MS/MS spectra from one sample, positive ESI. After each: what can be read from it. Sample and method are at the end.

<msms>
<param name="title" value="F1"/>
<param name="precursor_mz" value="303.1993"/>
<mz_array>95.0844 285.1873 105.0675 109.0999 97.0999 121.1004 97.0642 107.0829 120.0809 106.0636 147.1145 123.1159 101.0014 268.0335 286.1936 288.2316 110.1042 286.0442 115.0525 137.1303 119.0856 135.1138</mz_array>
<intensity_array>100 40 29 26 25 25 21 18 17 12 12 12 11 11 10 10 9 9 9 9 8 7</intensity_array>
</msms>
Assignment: Precursor loses H2O to 285.1873. Small ions: 97.0999 C7H13+. Formula candidates: C13H27N4O4+, score 0.12. It comes off at 8.3 min.

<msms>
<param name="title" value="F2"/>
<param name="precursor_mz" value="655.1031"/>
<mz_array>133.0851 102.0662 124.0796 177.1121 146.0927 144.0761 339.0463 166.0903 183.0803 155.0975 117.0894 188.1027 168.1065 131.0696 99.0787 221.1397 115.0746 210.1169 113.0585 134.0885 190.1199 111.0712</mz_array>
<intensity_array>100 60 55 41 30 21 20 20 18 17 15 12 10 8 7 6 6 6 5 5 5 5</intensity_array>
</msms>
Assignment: The ion is C32H24NaO14+. This ion alone may not settle the call. It comes off at 8.4 min.

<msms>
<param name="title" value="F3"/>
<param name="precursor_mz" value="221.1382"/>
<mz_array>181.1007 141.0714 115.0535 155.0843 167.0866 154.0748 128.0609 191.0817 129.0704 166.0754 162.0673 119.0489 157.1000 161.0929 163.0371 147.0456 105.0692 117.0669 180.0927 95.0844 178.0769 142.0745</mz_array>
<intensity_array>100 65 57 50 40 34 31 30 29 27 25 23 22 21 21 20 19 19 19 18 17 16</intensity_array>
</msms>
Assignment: No confident match or formula. It comes off at 8.4 min.

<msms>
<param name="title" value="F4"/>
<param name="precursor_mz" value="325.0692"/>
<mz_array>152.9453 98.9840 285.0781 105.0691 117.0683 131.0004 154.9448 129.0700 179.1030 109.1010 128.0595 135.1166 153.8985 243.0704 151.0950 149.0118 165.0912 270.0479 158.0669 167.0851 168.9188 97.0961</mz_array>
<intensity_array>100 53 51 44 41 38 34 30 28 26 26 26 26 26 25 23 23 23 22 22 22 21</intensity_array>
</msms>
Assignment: Small ions: 109.1010 C8H13+. It comes off at 8.6 min.

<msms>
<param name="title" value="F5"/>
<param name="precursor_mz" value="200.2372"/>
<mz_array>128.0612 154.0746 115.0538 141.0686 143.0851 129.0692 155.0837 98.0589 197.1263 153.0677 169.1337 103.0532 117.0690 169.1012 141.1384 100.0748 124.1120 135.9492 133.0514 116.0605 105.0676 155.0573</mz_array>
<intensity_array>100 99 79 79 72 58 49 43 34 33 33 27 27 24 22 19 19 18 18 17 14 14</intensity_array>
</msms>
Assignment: No annotation. It comes off at 8.6 min.

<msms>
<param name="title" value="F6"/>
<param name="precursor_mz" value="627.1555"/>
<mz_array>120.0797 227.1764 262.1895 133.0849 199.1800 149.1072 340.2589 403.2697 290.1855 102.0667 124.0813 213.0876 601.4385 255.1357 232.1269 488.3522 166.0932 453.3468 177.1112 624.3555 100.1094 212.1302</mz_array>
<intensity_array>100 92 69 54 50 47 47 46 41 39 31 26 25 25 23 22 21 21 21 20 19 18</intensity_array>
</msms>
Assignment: Not annotated. It comes off at 8.8 min.

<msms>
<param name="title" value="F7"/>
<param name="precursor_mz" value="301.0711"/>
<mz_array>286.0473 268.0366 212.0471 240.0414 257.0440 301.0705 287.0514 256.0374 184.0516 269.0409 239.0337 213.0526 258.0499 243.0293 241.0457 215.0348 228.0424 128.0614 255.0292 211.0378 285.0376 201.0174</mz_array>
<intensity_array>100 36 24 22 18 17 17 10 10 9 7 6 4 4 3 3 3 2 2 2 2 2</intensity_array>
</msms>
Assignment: Formula candidates: C16H13O6+, score 0.25. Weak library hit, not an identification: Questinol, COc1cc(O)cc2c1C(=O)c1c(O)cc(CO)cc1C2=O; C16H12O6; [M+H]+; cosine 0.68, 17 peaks. It comes off at 8.9 min.

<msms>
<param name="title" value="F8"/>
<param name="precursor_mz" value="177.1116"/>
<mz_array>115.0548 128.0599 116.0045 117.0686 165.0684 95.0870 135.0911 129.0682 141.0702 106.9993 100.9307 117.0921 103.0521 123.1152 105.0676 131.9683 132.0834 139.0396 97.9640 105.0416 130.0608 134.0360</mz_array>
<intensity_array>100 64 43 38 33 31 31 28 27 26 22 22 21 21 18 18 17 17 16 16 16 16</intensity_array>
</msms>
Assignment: Precursor loses C2H4O2 to 117.0921. Small ions: 117.0921 C6H13O2+. It comes off at 9.3 min.

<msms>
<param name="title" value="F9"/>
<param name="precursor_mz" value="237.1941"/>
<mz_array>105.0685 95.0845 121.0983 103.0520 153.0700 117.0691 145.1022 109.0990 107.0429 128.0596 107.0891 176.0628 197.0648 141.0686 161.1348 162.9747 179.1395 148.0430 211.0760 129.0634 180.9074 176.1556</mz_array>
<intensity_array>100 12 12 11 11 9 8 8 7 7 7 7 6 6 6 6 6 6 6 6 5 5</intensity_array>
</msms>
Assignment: Formula candidates: C14H25N2O+, score 0.38. It comes off at 9.4 min.

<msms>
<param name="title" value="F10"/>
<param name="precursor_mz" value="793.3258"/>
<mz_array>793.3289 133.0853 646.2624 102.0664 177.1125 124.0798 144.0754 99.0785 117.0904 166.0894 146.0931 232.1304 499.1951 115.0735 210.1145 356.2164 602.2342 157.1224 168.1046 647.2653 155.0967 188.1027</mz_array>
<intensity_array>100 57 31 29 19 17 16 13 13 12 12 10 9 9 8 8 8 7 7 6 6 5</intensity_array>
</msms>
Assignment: C44H46N6NaO7+; most likely C44H46N6O7 as [M+Na]+. No structure assigned. This ion alone may not settle the call. It comes off at 9.5 min.
Peak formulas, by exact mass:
  102.0664 C3H8N3O+
  117.0904 C6H13O2+
  157.1224 C9H17O2+
  793.3289 C44H46N6NaO7+ precursor

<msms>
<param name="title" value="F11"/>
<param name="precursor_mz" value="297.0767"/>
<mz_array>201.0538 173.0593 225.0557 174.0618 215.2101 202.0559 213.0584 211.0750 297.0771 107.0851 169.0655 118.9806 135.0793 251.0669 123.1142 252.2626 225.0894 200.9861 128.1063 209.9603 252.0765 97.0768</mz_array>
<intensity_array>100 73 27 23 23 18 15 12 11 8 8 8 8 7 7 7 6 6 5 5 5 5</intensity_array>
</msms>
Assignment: Precursor loses C3H2O3 to 211.0750. Small ions: 97.0768 C5H9N2+. It comes off at 9.5 min.

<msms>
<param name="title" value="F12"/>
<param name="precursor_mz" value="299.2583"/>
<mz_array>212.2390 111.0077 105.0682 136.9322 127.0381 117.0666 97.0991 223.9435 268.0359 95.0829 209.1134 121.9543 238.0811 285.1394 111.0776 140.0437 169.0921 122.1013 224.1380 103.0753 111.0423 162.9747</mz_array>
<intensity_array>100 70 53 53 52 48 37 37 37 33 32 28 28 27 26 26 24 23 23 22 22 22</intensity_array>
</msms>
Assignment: Tentative composition C18H35O3+. A better scan would help confirm this. Some main peaks are unassigned, so the spectrum may be mixed. It comes off at 9.8 min.

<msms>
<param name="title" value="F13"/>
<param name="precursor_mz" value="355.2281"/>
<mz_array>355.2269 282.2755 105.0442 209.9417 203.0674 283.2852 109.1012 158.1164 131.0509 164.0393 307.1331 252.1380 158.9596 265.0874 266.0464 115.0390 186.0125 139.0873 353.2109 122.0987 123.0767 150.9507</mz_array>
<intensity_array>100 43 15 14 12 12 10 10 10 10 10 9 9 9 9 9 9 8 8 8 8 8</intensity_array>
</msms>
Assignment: Small ions: 139.0873 C7H11N2O+, 109.1012 C8H13+. It comes off at 9.9 min.

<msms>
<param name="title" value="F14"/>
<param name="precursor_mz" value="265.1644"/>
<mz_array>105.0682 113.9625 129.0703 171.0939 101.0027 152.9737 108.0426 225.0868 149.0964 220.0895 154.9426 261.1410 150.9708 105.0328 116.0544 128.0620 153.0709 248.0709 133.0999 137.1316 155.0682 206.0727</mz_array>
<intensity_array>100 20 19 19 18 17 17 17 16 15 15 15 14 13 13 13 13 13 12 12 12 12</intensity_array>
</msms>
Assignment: Formula candidates: C12H25O6+, score 0.10. It comes off at 10.1 min.

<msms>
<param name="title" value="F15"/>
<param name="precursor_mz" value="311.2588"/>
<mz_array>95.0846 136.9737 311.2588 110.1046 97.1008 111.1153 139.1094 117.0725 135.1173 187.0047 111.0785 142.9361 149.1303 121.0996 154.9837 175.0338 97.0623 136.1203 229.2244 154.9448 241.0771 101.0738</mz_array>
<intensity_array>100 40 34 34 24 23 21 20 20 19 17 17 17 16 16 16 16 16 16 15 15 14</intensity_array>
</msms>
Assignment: Tentative composition C19H35O3+. A better scan would help confirm this. Some main peaks are unassigned, so the spectrum may be mixed. It comes off at 10.3 min.

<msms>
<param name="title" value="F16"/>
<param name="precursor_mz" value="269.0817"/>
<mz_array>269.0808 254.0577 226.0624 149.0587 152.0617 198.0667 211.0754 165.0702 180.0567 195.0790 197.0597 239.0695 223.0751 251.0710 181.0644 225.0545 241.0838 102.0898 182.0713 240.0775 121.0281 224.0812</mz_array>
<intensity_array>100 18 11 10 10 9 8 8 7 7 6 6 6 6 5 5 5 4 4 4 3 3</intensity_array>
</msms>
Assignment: C16H13O4+; most likely C16H12O4 as [M+H]+. No structure assigned. It comes off at 10.5 min.
Peak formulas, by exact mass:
  121.0281 C7H5O2+
  149.0587 C9H9O2+
  165.0702 C13H9+
  181.0644 C13H9O+
  195.0790 C14H11O+
  197.0597 C13H9O2+
  211.0754 C14H11O2+
  223.0751 C15H11O2+
  225.0545 C14H9O3+
  239.0695 C15H11O3+
  241.0838 C15H13O3+
  251.0710 C16H11O3+
  269.0808 C16H13O4+ precursor

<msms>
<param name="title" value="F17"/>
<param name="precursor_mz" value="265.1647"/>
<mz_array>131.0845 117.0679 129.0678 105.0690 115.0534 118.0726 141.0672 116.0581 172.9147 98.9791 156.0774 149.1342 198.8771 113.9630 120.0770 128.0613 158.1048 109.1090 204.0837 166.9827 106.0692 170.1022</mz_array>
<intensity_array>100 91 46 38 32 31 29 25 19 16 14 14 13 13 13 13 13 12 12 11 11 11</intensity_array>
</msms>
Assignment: Formula candidates: C13H21N4O2+, score 0.22. It comes off at 11.0 min.

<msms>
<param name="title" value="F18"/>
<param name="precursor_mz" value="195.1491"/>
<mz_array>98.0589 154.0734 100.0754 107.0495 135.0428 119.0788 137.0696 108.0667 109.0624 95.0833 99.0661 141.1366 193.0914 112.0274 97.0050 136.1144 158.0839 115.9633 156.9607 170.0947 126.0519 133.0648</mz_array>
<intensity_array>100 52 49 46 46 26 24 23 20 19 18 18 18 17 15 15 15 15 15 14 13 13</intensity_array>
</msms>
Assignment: Small ions: 141.1366 C8H17N2+. It comes off at 11.8 min.

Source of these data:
Organism: Photorhabdus or Xenorhabdus
Acquired on: impact
Preparation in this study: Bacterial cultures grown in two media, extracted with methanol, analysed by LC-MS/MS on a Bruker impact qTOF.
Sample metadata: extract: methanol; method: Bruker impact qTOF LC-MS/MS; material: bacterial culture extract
Study: PhotoXeno Thai screen
MassIVE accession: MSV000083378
